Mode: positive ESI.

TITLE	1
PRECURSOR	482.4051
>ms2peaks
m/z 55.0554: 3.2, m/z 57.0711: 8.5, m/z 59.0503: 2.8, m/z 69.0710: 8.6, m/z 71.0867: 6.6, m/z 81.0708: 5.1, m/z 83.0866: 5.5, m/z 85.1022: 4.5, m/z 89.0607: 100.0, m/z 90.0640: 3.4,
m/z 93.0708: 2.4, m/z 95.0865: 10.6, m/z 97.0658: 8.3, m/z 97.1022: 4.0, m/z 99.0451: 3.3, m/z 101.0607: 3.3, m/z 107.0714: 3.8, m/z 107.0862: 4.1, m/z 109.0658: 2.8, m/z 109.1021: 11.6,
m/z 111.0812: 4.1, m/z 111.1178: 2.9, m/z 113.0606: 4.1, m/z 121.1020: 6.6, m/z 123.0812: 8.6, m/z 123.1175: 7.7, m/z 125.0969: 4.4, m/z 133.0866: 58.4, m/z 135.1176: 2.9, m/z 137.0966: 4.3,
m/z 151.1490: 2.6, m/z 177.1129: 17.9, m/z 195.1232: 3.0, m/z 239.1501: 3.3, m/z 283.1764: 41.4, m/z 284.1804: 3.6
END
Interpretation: Ion C25H56NO7+, likely [M+NH4]+ of C25H52O7; structure open. tR 13.8 min.
Possible structures for C25H52O7 [M+NH4]+ (probability): CCCCCCCCCCCCCOCCOCCOCCOCCOCCOCCO (0.13); CCCCCCCCCCCC(C)OCCOCCOCCOCCOCCOCCO (in silico) (0.07); not listed (0.80)
Assigned peaks: 283.1764 C12H27O7+; 113.0606 C6H9O2+; 111.0812 C7H11O+; 109.1021 C8H13+; 107.0862 C8H11+; 97.0658 C6H9O+; 95.0865 C7H11+; 85.1022 C6H13+; 83.0866 C6H11+; 81.0708 C6H9+; 71.0867 C5H11+; 69.0710 C5H9+; 57.0711 C4H9+

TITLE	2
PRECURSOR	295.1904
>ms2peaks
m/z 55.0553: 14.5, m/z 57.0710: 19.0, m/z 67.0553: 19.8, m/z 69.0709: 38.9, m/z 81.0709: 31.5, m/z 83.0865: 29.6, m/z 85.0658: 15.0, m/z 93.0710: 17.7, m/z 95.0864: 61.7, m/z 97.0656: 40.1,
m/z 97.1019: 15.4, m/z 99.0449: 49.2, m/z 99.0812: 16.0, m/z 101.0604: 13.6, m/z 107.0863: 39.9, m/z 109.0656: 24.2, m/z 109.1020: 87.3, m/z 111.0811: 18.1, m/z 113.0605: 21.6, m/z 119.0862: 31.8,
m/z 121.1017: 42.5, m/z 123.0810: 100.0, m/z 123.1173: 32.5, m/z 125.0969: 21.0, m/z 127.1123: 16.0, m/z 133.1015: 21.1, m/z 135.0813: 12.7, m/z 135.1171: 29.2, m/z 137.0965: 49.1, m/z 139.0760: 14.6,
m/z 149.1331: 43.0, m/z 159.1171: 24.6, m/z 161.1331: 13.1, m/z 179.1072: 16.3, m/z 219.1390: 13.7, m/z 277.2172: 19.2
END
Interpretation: Ion C17H27O4+, likely [M+H]+ of C17H26O4; structure open. tR 13.8 min.
Assigned peaks: 219.1390 C14H19O2+; 179.1072 C11H15O2+; 161.1331 C12H17+; 159.1171 C12H15+; 149.1331 C11H17+; 139.0760 C8H11O2+; 135.0813 C9H11O+; 127.1123 C8H15O+; 119.0862 C9H11+; 113.0605 C6H9O2+; 111.0811 C7H11O+; 109.1020 C8H13+; 109.0656 C7H9O+; 107.0863 C8H11+; 101.0604 C5H9O2+; 99.0812 C6H11O+; 99.0449 C5H7O2+; 97.1019 C7H13+; 97.0656 C6H9O+; 95.0864 C7H11+; 93.0710 C7H9+; 85.0658 C5H9O+; 83.0865 C6H11+; 81.0709 C6H9+; 69.0709 C5H9+; 67.0553 C5H7+; 57.0710 C4H9+; 55.0553 C4H7+

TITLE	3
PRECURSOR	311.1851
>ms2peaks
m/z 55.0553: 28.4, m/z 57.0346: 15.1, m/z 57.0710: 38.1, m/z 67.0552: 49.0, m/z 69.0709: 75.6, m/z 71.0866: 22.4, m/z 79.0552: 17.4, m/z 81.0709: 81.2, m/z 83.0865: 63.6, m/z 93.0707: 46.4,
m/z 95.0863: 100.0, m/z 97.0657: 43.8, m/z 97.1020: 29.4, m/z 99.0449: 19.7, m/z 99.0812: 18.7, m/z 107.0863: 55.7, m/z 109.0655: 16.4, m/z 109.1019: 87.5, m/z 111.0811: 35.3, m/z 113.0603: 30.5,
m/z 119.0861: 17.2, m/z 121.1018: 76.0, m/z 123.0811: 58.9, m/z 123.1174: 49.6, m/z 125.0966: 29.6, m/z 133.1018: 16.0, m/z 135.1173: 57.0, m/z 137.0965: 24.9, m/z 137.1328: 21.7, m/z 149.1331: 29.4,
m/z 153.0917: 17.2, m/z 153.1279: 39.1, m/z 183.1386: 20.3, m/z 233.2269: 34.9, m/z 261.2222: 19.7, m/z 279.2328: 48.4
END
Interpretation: Best ion formula, uncertain: C17H27O5+. This ion alone may not settle the call. tR 13.8 min.
Assigned peaks: 183.1386 C11H19O2+; 153.1279 C10H17O+; 153.0917 C9H13O2+; 149.1331 C11H17+; 137.1328 C10H17+; 119.0861 C9H11+; 113.0603 C6H9O2+; 111.0811 C7H11O+; 109.1019 C8H13+; 109.0655 C7H9O+; 107.0863 C8H11+; 99.0812 C6H11O+; 99.0449 C5H7O2+; 97.1020 C7H13+; 97.0657 C6H9O+; 95.0863 C7H11+; 93.0707 C7H9+; 83.0865 C6H11+; 81.0709 C6H9+; 79.0552 C6H7+; 71.0866 C5H11+; 69.0709 C5H9+; 67.0552 C5H7+; 57.0710 C4H9+; 57.0346 C3H5O+; 55.0553 C4H7+

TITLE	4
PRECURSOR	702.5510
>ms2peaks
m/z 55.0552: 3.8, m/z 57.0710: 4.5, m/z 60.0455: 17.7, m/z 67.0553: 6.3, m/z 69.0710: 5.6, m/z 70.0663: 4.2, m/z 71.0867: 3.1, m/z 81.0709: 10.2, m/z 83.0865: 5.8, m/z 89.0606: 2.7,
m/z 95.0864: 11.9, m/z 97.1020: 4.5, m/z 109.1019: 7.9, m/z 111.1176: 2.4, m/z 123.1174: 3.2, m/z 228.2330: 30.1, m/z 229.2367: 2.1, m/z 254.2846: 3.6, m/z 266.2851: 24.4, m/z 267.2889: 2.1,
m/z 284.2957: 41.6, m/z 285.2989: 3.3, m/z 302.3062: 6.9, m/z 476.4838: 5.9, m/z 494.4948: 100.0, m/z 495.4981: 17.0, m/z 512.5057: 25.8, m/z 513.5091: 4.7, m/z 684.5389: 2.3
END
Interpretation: Ion C39H76NO9+, likely [M+H]+ of C39H75NO9; structure open. tR 13.9 min.
Assigned peaks: 512.5057 C32H66NO3+; 494.4948 C32H64NO2+; 284.2957 C18H38NO+; 266.2851 C18H36N+; 228.2330 C14H30NO+; 109.1019 C8H13+; 97.1020 C7H13+; 95.0864 C7H11+; 83.0865 C6H11+; 81.0709 C6H9+; 70.0663 C4H8N+; 69.0710 C5H9+; 67.0553 C5H7+; 60.0455 C2H6NO+; 57.0710 C4H9+

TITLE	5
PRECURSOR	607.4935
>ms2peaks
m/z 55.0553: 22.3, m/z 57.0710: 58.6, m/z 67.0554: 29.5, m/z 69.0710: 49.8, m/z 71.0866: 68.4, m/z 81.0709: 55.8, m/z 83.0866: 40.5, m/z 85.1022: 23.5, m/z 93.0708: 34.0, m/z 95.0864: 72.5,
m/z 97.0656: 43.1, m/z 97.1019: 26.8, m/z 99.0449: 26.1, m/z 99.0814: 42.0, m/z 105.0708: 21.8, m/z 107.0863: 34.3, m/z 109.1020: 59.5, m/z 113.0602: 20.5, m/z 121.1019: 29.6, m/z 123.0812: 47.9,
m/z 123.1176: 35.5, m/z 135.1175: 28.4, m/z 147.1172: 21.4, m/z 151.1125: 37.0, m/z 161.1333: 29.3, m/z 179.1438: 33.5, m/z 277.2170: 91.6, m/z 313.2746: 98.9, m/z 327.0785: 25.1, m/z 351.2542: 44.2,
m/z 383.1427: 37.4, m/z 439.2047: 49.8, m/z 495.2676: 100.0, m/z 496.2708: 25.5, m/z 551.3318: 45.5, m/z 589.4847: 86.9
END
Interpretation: Composition C37H67O6+; not identified further. tR 13.9 min.
Assigned peaks: 589.4847 C37H65O5+; 351.2542 C21H35O4+; 179.1438 C12H19O+; 161.1333 C12H17+; 151.1125 C10H15O+; 147.1172 C11H15+; 113.0602 C6H9O2+; 109.1020 C8H13+; 107.0863 C8H11+; 105.0708 C8H9+; 99.0814 C6H11O+; 99.0449 C5H7O2+; 97.1019 C7H13+; 97.0656 C6H9O+; 95.0864 C7H11+; 93.0708 C7H9+; 85.1022 C6H13+; 83.0866 C6H11+; 81.0709 C6H9+; 71.0866 C5H11+; 69.0710 C5H9+; 67.0554 C5H7+; 57.0710 C4H9+; 55.0553 C4H7+

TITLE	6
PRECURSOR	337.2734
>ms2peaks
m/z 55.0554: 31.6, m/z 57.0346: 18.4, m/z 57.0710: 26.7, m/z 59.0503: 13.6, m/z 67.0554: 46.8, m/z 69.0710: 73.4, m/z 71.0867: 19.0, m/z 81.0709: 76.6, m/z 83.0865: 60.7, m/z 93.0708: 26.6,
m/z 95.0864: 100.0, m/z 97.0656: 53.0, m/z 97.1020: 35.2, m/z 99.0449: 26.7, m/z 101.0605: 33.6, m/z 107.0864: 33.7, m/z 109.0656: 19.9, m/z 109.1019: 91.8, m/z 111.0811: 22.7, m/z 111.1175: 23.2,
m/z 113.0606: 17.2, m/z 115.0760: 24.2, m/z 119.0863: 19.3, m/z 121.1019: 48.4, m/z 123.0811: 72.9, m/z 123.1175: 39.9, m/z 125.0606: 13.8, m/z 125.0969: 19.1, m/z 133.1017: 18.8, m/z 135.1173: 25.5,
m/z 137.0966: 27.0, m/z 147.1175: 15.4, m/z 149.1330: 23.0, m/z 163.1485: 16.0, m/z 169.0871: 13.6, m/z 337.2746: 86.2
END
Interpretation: Probably MG 18:2, C21H38O4, as [M+H-H2O]+. tR 13.9 min.
Assigned peaks: 337.2746 C21H37O3+ precursor; 169.0871 C9H13O3+; 163.1485 C12H19+; 149.1330 C11H17+; 147.1175 C11H15+; 125.0606 C7H9O2+; 119.0863 C9H11+; 115.0760 C6H11O2+; 113.0606 C6H9O2+; 111.1175 C8H15+; 111.0811 C7H11O+; 109.1019 C8H13+; 109.0656 C7H9O+; 107.0864 C8H11+; 101.0605 C5H9O2+; 99.0449 C5H7O2+; 97.1020 C7H13+; 97.0656 C6H9O+; 95.0864 C7H11+; 93.0708 C7H9+; 83.0865 C6H11+; 81.0709 C6H9+; 71.0867 C5H11+; 69.0710 C5H9+; 67.0554 C5H7+; 59.0503 C3H7O+; 57.0710 C4H9+; 57.0346 C3H5O+; 55.0554 C4H7+

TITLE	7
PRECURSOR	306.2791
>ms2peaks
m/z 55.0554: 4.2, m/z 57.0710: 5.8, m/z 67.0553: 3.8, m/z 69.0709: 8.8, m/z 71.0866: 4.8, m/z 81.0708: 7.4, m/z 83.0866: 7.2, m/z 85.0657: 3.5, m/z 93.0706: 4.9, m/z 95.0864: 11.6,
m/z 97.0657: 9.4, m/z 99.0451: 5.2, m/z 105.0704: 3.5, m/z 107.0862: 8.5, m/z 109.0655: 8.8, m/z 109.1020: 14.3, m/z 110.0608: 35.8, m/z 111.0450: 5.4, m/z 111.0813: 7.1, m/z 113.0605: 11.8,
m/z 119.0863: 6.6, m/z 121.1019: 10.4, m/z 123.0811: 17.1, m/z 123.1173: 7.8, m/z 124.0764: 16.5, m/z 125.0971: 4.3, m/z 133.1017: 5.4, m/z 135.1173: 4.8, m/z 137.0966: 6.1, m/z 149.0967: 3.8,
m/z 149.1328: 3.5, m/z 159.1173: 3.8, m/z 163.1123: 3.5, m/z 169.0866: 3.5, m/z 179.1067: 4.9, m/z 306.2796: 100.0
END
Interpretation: Likely 4-(tetradecylamino)phenol, CCCCCCCCCCCCCCNc1ccc(O)cc1 or a close isomer (C20H35NO, [M+H]+). tR 13.9 min.
Possible structures for C20H35NO [M+H]+ (probability): 4-(tetradecylamino)phenol, CCCCCCCCCCCCCCNc1ccc(O)cc1 (0.18); 4-(12-methyltridecylamino)phenol, CC(C)CCCCCCCCCCCNc1ccc(O)cc1 (0.05); CCCCCCCCCCCCCNc1ccc(OC)cc1 (0.03); not listed (0.74)
Assigned peaks: 306.2796 C20H36NO+ precursor; 163.1123 C11H15O+; 159.1173 C12H15+; 149.1328 C11H17+; 149.0967 C10H13O+; 124.0764 C7H10NO+; 119.0863 C9H11+; 111.0813 C7H11O+; 110.0608 C6H8NO+; 109.1020 C8H13+; 109.0655 C7H9O+; 107.0862 C8H11+; 105.0704 C8H9+; 97.0657 C6H9O+; 95.0864 C7H11+; 93.0706 C7H9+; 85.0657 C5H9O+; 83.0866 C6H11+; 81.0708 C6H9+; 71.0866 C5H11+; 69.0709 C5H9+; 67.0553 C5H7+; 57.0710 C4H9+; 55.0554 C4H7+

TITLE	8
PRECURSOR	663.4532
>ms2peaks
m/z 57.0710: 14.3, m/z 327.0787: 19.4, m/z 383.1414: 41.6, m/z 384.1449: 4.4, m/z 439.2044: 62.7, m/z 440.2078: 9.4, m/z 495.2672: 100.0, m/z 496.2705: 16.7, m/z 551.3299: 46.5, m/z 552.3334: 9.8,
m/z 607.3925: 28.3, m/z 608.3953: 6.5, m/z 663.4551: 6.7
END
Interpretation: Composition C42H64O4P+; not identified further. tR 13.9 min.

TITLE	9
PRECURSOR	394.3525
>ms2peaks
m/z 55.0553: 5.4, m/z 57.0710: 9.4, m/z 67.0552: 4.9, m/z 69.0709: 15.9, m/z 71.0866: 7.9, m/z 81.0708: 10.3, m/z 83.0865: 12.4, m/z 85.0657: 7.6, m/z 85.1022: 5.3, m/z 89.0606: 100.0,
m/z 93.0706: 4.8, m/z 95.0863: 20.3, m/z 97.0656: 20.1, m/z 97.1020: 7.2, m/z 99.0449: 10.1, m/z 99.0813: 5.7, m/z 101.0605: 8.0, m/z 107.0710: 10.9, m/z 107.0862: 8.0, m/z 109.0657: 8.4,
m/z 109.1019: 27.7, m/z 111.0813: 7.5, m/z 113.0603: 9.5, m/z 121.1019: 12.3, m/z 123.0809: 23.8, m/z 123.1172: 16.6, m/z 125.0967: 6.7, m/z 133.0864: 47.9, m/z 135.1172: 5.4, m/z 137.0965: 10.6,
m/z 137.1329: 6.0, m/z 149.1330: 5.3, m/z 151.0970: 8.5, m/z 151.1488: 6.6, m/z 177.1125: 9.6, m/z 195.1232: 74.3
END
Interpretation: Ion C21H48NO5+, likely [M+NH4]+ of C21H44O5; structure open. This scan alone may not settle the call. tR 13.9 min.
Possible structures for C21H44O5 [M+NH4]+ (probability): 2-[2-[2-(2-tridecoxyethoxy)ethoxy]ethoxy]ethanol, CCCCCCCCCCCCCOCCOCCOCCOCCO (0.12); 2-[2-[2-(2-tridecan-7-yloxyethoxy)ethoxy]ethoxy]ethanol, CCCCCCC(CCCCCC)OCCOCCOCCOCCO (0.06); CCCCCCCCCCCC(C)OCCOCCOCCOCCO (in silico) (0.04); not listed (0.78)
Assigned peaks: 195.1232 C8H19O5+; 151.1488 C11H19+; 151.0970 C6H15O4+; 149.1330 C11H17+; 137.1329 C10H17+; 113.0603 C6H9O2+; 111.0813 C7H11O+; 109.1019 C8H13+; 109.0657 C7H9O+; 107.0862 C8H11+; 107.0710 C4H11O3+; 101.0605 C5H9O2+; 99.0813 C6H11O+; 99.0449 C5H7O2+; 97.1020 C7H13+; 97.0656 C6H9O+; 95.0863 C7H11+; 93.0706 C7H9+; 85.1022 C6H13+; 85.0657 C5H9O+; 83.0865 C6H11+; 81.0708 C6H9+; 71.0866 C5H11+; 69.0709 C5H9+; 67.0552 C5H7+; 57.0710 C4H9+; 55.0553 C4H7+

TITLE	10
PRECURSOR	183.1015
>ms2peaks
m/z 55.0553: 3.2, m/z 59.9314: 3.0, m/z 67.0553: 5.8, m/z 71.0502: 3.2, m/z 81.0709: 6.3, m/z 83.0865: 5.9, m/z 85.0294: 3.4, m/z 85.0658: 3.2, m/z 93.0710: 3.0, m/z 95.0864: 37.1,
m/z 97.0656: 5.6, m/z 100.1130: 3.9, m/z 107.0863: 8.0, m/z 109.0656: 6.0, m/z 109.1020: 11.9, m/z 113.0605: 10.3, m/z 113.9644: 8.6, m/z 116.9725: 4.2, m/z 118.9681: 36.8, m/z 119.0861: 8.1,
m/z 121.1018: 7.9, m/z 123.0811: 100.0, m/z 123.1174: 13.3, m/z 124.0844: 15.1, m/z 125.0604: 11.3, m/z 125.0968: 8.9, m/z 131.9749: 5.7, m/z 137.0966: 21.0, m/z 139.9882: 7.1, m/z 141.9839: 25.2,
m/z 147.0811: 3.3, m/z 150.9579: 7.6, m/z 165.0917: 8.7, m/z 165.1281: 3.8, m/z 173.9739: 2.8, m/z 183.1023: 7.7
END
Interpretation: Ion C10H15O3+, likely [M+H]+ of C10H14O3; structure open. tR 13.9 min.
Assigned peaks: 183.1023 C10H15O3+ precursor; 165.0917 C10H13O2+; 125.0604 C7H9O2+; 119.0861 C9H11+; 113.0605 C6H9O2+; 109.1020 C8H13+; 109.0656 C7H9O+; 107.0863 C8H11+; 97.0656 C6H9O+; 95.0864 C7H11+; 83.0865 C6H11+; 81.0709 C6H9+; 67.0553 C5H7+

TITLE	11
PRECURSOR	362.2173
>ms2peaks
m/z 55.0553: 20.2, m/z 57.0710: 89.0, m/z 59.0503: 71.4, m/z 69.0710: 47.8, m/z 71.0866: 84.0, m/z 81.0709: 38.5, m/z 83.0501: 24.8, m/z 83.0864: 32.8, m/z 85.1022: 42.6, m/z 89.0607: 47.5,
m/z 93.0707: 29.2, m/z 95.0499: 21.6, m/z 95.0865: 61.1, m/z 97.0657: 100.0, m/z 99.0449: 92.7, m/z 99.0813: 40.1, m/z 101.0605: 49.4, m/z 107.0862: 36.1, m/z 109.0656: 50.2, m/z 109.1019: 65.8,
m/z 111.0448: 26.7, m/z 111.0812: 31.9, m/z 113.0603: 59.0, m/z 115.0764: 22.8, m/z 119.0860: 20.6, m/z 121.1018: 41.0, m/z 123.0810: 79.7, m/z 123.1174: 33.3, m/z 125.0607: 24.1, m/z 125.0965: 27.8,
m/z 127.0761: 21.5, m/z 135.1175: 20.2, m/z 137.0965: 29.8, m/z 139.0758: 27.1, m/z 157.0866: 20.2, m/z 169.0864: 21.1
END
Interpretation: Ion C17H32NO7+, likely [M+NH4]+ of C17H28O7; structure open. This scan alone may not settle the call. tR 13.9 min.
Assigned peaks: 169.0864 C9H13O3+; 157.0866 C8H13O3+; 139.0758 C8H11O2+; 127.0761 C7H11O2+; 125.0607 C7H9O2+; 119.0860 C9H11+; 115.0764 C6H11O2+; 113.0603 C6H9O2+; 111.0812 C7H11O+; 111.0448 C6H7O2+; 109.1019 C8H13+; 109.0656 C7H9O+; 107.0862 C8H11+; 101.0605 C5H9O2+; 99.0813 C6H11O+; 99.0449 C5H7O2+; 97.0657 C6H9O+; 95.0865 C7H11+; 95.0499 C6H7O+; 93.0707 C7H9+; 89.0607 C4H9O2+; 85.1022 C6H13+; 83.0864 C6H11+; 83.0501 C5H7O+; 81.0709 C6H9+; 71.0866 C5H11+; 69.0710 C5H9+; 59.0503 C3H7O+; 57.0710 C4H9+; 55.0553 C4H7+

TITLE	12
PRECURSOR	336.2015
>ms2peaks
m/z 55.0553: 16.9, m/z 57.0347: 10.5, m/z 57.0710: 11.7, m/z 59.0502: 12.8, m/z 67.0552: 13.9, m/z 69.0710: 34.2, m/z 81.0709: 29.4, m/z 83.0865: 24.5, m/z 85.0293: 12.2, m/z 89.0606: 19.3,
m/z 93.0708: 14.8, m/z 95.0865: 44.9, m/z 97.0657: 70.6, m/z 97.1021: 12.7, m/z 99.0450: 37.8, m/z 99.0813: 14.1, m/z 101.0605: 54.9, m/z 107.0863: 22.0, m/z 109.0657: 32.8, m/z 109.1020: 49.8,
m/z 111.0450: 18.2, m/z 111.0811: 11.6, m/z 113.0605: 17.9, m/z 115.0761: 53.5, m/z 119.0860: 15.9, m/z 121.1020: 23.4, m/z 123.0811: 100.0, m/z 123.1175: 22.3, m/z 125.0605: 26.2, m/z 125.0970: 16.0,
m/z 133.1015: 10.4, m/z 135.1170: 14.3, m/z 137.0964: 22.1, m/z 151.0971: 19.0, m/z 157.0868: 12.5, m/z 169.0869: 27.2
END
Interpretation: Ion C15H30NO7+, likely [M+NH4]+ of C15H26O7; structure open. tR 14.0 min.
Assigned peaks: 169.0869 C9H13O3+; 157.0868 C8H13O3+; 151.0971 C6H15O4+; 125.0605 C7H9O2+; 119.0860 C9H11+; 115.0761 C6H11O2+; 113.0605 C6H9O2+; 111.0811 C7H11O+; 111.0450 C6H7O2+; 109.1020 C8H13+; 109.0657 C7H9O+; 107.0863 C8H11+; 101.0605 C5H9O2+; 99.0813 C6H11O+; 99.0450 C5H7O2+; 97.1021 C7H13+; 97.0657 C6H9O+; 95.0865 C7H11+; 93.0708 C7H9+; 89.0606 C4H9O2+; 85.0293 C4H5O2+; 83.0865 C6H11+; 81.0709 C6H9+; 69.0710 C5H9+; 67.0552 C5H7+; 59.0502 C3H7O+; 57.0710 C4H9+; 57.0347 C3H5O+; 55.0553 C4H7+

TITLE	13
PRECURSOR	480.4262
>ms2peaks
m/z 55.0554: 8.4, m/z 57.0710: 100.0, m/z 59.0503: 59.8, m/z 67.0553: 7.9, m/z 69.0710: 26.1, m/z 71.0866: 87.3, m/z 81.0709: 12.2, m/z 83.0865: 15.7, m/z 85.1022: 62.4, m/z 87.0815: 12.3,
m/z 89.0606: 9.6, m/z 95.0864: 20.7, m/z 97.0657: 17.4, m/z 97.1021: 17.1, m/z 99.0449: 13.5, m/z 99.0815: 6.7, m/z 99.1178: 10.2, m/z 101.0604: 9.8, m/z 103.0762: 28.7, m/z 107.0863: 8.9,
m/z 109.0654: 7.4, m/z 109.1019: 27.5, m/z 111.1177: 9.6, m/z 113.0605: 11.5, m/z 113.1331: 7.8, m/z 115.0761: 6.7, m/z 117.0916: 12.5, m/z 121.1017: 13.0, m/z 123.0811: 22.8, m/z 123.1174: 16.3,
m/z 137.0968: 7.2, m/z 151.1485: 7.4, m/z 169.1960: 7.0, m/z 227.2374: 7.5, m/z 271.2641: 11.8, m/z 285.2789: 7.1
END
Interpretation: Best ion formula, uncertain: C26H58NO6+. tR 14.0 min.
Assigned peaks: 169.1960 C12H25+; 151.1485 C11H19+; 117.0916 C6H13O2+; 115.0761 C6H11O2+; 113.1331 C8H17+; 113.0605 C6H9O2+; 111.1177 C8H15+; 109.1019 C8H13+; 109.0654 C7H9O+; 107.0863 C8H11+; 103.0762 C5H11O2+; 101.0604 C5H9O2+; 99.1178 C7H15+; 99.0815 C6H11O+; 99.0449 C5H7O2+; 97.1021 C7H13+; 97.0657 C6H9O+; 95.0864 C7H11+; 87.0815 C5H11O+; 85.1022 C6H13+; 83.0865 C6H11+; 81.0709 C6H9+; 71.0866 C5H11+; 69.0710 C5H9+; 67.0553 C5H7+; 59.0503 C3H7O+; 57.0710 C4H9+; 55.0554 C4H7+

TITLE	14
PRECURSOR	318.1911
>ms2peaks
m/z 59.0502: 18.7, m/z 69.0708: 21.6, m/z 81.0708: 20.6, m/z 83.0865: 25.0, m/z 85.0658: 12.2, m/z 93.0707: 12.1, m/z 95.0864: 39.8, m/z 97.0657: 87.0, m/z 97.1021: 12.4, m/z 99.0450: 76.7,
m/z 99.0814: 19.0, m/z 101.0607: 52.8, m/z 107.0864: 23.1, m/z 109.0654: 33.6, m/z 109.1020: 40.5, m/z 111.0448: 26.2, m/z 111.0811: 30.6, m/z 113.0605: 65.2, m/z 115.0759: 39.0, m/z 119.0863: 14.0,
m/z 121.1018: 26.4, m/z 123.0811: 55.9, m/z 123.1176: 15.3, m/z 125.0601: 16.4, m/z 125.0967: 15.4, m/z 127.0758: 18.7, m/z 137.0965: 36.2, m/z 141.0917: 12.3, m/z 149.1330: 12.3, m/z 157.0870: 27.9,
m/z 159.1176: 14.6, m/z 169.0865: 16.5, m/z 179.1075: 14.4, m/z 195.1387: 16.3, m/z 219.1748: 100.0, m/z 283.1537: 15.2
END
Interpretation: Ion C15H28NO6+, likely [M+NH4]+ of C15H24O6; structure open. tR 14.0 min.
Assigned peaks: 195.1387 C12H19O2+; 169.0865 C9H13O3+; 159.1176 C12H15+; 157.0870 C8H13O3+; 149.1330 C11H17+; 141.0917 C8H13O2+; 127.0758 C7H11O2+; 125.0601 C7H9O2+; 119.0863 C9H11+; 115.0759 C6H11O2+; 113.0605 C6H9O2+; 111.0811 C7H11O+; 111.0448 C6H7O2+; 109.1020 C8H13+; 109.0654 C7H9O+; 107.0864 C8H11+; 101.0607 C5H9O2+; 99.0814 C6H11O+; 99.0450 C5H7O2+; 97.1021 C7H13+; 97.0657 C6H9O+; 95.0864 C7H11+; 93.0707 C7H9+; 85.0658 C5H9O+; 83.0865 C6H11+; 81.0708 C6H9+; 69.0708 C5H9+; 59.0502 C3H7O+

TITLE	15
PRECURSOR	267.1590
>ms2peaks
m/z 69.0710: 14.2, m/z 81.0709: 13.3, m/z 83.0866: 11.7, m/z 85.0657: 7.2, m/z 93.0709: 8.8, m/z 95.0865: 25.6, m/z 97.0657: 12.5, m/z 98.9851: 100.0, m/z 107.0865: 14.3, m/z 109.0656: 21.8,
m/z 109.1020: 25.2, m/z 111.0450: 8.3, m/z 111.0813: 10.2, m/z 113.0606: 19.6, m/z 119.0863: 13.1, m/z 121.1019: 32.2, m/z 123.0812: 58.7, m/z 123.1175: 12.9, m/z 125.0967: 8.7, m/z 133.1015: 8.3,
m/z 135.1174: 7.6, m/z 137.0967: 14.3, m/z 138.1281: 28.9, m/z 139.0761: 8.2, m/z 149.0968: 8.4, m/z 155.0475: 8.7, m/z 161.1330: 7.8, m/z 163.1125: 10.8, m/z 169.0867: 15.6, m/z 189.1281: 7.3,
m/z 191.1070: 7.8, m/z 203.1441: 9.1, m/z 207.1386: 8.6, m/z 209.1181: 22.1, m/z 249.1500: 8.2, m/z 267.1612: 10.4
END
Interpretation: Composition C15H23O4+; not identified further. tR 14.0 min.
Assigned peaks: 267.1612 C15H23O4+ precursor; 249.1500 C15H21O3+; 209.1181 C12H17O3+; 207.1386 C13H19O2+; 203.1441 C14H19O+; 191.1070 C12H15O2+; 189.1281 C13H17O+; 169.0867 C9H13O3+; 163.1125 C11H15O+; 161.1330 C12H17+; 149.0968 C10H13O+; 139.0761 C8H11O2+; 119.0863 C9H11+; 113.0606 C6H9O2+; 111.0813 C7H11O+; 111.0450 C6H7O2+; 109.1020 C8H13+; 109.0656 C7H9O+; 107.0865 C8H11+; 97.0657 C6H9O+; 95.0865 C7H11+; 93.0709 C7H9+; 85.0657 C5H9O+; 83.0866 C6H11+; 81.0709 C6H9+; 69.0710 C5H9+

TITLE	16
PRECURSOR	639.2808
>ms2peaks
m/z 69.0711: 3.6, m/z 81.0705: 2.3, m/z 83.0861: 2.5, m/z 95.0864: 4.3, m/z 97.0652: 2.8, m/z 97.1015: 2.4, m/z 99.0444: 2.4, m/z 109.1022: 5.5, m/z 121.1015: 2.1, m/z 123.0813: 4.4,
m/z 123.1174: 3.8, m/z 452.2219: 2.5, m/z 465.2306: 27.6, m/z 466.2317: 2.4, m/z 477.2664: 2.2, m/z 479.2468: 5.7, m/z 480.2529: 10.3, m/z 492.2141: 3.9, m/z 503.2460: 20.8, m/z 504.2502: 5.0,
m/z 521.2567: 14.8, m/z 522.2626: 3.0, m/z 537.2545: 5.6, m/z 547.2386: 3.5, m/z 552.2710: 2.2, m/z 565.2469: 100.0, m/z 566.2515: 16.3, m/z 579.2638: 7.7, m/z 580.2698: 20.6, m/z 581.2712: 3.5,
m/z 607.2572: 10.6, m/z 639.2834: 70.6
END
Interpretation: Losses from the precursor: CH4O to 607.2572. Small ions: 109.1022 C8H13+. tR 14.0 min.

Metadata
Source given for the study: environmental samples
Method: laboratory 12
Material: algae extract
Extract: PPL solid-phase extraction
Data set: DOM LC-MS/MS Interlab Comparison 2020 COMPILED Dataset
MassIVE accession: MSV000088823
